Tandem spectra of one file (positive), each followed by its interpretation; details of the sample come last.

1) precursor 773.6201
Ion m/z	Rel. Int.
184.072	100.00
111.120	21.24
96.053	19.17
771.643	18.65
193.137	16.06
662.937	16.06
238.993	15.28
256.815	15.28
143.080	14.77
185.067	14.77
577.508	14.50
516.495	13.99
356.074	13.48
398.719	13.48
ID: Best ion formula, uncertain: C44H87NO7P+. What was isolated is the M+1 isotope of that ion. Observed at 403 s.

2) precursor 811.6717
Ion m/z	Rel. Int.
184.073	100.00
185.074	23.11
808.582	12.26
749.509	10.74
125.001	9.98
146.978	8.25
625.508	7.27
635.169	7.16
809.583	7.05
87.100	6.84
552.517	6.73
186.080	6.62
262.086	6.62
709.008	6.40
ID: Probably SM 42:3;O2, C47H91N2O6P, as [M+H]+. Observed at 417 s.
Annotated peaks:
- 125.001 = C2H6O4P+
- 625.508 = C36H70N2O4P+

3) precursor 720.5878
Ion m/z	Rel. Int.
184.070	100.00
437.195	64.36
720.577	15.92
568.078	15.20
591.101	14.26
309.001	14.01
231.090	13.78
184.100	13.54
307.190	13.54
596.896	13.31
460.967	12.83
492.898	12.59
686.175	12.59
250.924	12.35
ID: Best ion formula, uncertain: C40H83NO7P+. Much of the strong signal is not assigned to this ion. Observed at 371 s.

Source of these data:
Organism: Homo sapiens
MS platform: maXis
Study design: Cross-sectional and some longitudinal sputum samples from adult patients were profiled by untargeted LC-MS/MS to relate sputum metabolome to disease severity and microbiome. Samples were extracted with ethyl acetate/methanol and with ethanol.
This injection: method: C18 reversed-phase, positive ESI, maXis qTOF; material: mouth rinse
Title: Cross Sectional CF Sputum Samples
Tags: cystic fibrosis, sputum
